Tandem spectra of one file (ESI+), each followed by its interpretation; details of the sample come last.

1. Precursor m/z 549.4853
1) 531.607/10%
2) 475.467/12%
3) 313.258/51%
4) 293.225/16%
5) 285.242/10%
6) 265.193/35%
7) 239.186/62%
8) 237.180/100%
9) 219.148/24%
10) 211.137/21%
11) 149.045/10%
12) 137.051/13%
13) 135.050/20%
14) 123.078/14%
The ion is C35H65O4+. A better scan would help confirm this. Observed at 56.1 min.

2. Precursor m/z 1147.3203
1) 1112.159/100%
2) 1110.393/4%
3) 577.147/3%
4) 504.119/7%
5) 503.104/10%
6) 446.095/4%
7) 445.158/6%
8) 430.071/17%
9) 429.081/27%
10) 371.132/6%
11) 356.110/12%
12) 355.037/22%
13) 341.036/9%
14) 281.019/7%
Best ion formula, uncertain: C54H60NaO26+. Much of the strong signal is not assigned to this ion. Observed at 57.9 min.

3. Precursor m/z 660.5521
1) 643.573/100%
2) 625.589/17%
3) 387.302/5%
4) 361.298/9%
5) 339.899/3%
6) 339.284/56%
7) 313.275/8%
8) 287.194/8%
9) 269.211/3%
Best ion formula, uncertain: C41H74NO5+. Much of the strong signal is not assigned to this ion. Observed at 56.5 min.

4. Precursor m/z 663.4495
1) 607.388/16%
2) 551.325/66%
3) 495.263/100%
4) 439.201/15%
[M+H]+ of C42H63O4P, probably Tris(2,4-di-tert-butylphenyl)phosphate, CC(C)(C)c1ccc(OP(=O)(Oc2ccc(C(C)(C)C)cc2C(C)(C)C)Oc2ccc(C(C)(C)C)cc2C(C)(C)C)c(C(C)(C)C)c1. Observed at 55.9 min.
Ranked candidates for C42H63O4P [M+H]+: Tris(2,4-di-tert-butylphenyl)phosphate, CC(C)(C)c1ccc(OP(=O)(Oc2ccc(C(C)(C)C)cc2C(C)(C)C)Oc2ccc(C(C)(C)C)cc2C(C)(C)C)c(C(C)(C)C)c1: 80%; tris(3,5-ditert-butylphenyl) phosphate, CC(C)(C)c1cc(OP(=O)(Oc2cc(C(C)(C)C)cc(C(C)(C)C)c2)Oc2cc(C(C)(C)C)cc(C(C)(C)C)c2)cc(C(C)(C)C)c1: 4%; other: 16%
Assigned peaks: 439.201 = C26H32O4P+; 495.263 = C30H40O4P+; 551.325 = C34H48O4P+; 607.388 = C38H56O4P+ loss of C4H8

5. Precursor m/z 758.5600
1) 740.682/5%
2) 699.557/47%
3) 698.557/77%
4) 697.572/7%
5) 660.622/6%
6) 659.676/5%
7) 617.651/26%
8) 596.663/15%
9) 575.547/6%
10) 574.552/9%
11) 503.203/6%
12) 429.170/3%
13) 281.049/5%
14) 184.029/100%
A weak lead: PC O-32:0;O, C40H82NO8P, [M+Na]+. Another ion of the same compound would help confirm this. Observed at 57.3 min.

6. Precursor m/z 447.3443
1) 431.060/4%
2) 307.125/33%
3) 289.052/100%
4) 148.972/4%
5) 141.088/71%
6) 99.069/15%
Best ion formula, uncertain: C28H47O4+. Much of the strong signal is not assigned to this ion. Observed at 57.4 min.

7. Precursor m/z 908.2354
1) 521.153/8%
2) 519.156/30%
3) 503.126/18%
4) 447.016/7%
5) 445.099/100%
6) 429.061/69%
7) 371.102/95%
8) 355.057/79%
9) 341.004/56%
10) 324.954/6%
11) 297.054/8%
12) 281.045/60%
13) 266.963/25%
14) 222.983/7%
Likely siloxane background ion. A better scan would help confirm this. Observed at 57.0 min.

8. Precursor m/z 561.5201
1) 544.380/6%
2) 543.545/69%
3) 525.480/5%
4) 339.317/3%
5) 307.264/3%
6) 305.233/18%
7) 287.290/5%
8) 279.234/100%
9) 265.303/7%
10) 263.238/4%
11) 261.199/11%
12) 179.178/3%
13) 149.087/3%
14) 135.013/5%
Best ion formula, uncertain: C37H69O3+. A better scan would help confirm this. Observed at 55.8 min.

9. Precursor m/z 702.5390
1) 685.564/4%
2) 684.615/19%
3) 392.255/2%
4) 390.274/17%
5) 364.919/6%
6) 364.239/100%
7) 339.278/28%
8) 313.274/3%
Likely the lipid PE O-34:2 (C39H76NO7P, [M+H]+). Observed at 57.7 min.
Assigned peaks: 390.274 = C20H41NO4P+

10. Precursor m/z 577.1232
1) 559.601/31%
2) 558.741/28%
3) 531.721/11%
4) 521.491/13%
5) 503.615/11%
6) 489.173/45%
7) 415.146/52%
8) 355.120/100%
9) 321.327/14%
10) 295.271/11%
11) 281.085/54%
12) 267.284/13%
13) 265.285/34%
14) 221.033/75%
Likely siloxane background ion. A better scan would help confirm this. Observed at 56.2 min.

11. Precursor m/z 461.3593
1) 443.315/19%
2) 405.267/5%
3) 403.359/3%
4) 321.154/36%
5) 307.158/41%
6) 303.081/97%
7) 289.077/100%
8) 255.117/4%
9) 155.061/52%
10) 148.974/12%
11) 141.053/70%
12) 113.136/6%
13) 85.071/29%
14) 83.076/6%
Best ion formula, uncertain: C29H49O4+. A better scan would help confirm this. Much of the strong signal is not assigned to this ion. Observed at 57.3 min.

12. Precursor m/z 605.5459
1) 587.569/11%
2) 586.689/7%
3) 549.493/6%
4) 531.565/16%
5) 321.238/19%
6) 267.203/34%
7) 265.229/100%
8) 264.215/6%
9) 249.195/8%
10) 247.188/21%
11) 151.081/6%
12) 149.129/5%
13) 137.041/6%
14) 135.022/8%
The ion is C39H73O4+. A better scan would help confirm this. Observed at 57.1 min.

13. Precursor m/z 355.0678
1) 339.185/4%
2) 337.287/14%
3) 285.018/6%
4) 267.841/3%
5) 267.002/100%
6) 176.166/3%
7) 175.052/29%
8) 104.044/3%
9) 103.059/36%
Likely siloxane background ion. A better scan would help confirm this. Observed at 56.2 min.

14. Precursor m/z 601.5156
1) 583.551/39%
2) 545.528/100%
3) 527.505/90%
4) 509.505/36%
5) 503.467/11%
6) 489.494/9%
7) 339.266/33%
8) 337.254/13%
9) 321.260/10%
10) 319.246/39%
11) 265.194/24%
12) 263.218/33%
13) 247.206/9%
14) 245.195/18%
Best ion formula, uncertain: C39H69O4+. A better scan would help confirm this. Observed at 56.9 min.

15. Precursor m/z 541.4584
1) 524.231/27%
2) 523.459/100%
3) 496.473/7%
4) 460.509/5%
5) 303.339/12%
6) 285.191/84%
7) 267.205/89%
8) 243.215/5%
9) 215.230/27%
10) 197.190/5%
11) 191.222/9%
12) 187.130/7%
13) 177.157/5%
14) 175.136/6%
The ion is C36H61O3+. A better scan would help confirm this. Much of the strong signal is not assigned to this ion. Observed at 56.6 min.

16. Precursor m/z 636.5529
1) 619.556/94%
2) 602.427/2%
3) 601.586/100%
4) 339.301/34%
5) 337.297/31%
Likely inorganic or metal-containing ion. Observed at 56.9 min.

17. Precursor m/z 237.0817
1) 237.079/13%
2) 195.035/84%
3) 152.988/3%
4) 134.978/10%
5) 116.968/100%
Likely calcium adduct ion: CaC8H21O3S+. Observed at 56.7 min.

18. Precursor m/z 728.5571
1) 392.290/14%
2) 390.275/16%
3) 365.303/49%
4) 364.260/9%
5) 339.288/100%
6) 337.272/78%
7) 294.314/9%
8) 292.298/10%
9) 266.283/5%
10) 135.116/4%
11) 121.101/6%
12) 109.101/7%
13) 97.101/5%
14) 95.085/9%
Best ion formula, uncertain: C41H79NO7P+. A better scan would help confirm this. Observed at 57.0 min.
Assigned peaks: 95.085 = C7H11+; 97.101 = C7H13+; 109.101 = C8H13+; 121.101 = C9H13+; 135.116 = C10H15+; 266.283 = C18H36N+; 292.298 = C20H38N+; 294.314 = C20H40N+; 337.272 = C21H37O3+; 339.288 = C21H39O3+; 364.260 = C18H39NO4P+; 365.303 = C23H41O3+; 390.275 = C20H41NO4P+; 392.290 = C20H43NO4P+

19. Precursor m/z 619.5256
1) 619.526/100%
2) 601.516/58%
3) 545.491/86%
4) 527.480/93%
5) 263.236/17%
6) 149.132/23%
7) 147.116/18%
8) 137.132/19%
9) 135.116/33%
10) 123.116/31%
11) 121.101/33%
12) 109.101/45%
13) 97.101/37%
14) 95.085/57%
Likely formula C39H70O5 ([M+H]+, ion C39H71O5+). Observed at 57.1 min.
Assigned peaks: 95.085 = C7H11+; 97.101 = C7H13+; 109.101 = C8H13+; 121.101 = C9H13+; 123.116 = C9H15+; 135.116 = C10H15+; 137.132 = C10H17+; 147.116 = C11H15+; 149.132 = C11H17+; 263.236 = C18H31O+; 527.480 = C36H63O2+ loss of C3H8O3; 545.491 = C36H65O3+ loss of C3H6O2; 601.516 = C39H69O4+ loss of H2O; 619.526 = C39H71O5+ (precursor)

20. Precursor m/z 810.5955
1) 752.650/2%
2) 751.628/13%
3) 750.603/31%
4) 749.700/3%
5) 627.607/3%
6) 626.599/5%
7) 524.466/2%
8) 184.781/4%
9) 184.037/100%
The ion is C46H85NO8P+. A better scan would help confirm this. Observed at 55.8 min.

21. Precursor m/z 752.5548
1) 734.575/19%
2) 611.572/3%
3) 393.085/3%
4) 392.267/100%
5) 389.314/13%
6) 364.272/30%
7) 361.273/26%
Best ion formula, uncertain: C43H79NO7P+. Likely class: Glycerophospholipids. Observed at 57.9 min.
Assigned peaks: 361.273 = C23H37O3+

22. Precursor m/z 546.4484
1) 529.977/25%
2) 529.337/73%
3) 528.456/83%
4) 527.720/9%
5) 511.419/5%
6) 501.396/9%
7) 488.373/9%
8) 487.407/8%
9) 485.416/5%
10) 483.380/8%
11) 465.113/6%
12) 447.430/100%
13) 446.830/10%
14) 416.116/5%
The ion is C34H60NO4+. A better scan would help confirm this. Observed at 57.4 min.

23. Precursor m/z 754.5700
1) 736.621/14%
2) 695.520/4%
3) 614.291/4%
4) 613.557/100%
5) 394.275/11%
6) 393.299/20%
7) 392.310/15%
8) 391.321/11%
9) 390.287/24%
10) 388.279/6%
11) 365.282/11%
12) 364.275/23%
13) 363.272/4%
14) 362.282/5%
Best ion formula, uncertain: C43H81NO7P+. Observed at 57.1 min.

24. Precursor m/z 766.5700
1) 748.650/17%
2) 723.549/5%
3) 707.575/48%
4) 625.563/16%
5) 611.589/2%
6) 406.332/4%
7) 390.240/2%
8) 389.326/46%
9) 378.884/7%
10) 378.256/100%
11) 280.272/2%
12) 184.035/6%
Best ion formula, uncertain: C44H81NO7P+. Observed at 56.8 min.

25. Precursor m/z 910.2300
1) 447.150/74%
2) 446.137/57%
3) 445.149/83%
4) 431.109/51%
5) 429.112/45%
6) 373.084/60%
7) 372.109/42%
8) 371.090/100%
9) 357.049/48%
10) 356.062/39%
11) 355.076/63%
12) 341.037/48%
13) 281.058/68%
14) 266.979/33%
Likely siloxane background ion. A better scan would help confirm this. Observed at 57.0 min.

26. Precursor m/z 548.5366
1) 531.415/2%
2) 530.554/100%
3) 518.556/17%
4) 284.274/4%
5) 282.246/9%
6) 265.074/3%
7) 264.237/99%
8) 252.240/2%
The ion is C36H70NO2+. A better scan would help confirm this. Much of the strong signal is not assigned to this ion. Observed at 56.4 min.

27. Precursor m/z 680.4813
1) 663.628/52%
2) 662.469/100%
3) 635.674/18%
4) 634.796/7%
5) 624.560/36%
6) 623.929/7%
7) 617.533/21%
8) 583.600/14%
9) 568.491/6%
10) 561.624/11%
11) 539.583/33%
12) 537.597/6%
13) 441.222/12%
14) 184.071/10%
Best ion formula, uncertain: C35H71NO9P+. A better scan would help confirm this. Much of the strong signal is not assigned to this ion. Observed at 56.0 min.

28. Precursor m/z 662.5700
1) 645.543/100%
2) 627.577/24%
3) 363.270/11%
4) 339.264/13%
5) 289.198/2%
Likely formula C41H72O5 ([M+NH4]+, ion C41H76NO5+). Likely class: Glycerolipids. A better scan would help confirm this. Observed at 57.7 min.
Assigned peaks: 645.543 = C41H73O5+ loss of NH3

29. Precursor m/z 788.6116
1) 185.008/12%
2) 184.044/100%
Best ion formula, uncertain: C44H87NO8P+. Observed at 58.0 min.

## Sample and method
Sample origin: Mus musculus
Instrument: LTQ Orbitrap Velos
Preparation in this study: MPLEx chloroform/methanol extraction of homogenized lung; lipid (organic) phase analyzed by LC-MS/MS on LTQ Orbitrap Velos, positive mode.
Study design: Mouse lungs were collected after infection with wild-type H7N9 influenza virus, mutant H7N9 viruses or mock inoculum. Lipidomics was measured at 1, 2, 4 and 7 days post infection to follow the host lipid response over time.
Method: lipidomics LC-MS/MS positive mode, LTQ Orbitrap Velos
Material: lung
Treatment: mock infection (PBS)
Time: 4 days
Study: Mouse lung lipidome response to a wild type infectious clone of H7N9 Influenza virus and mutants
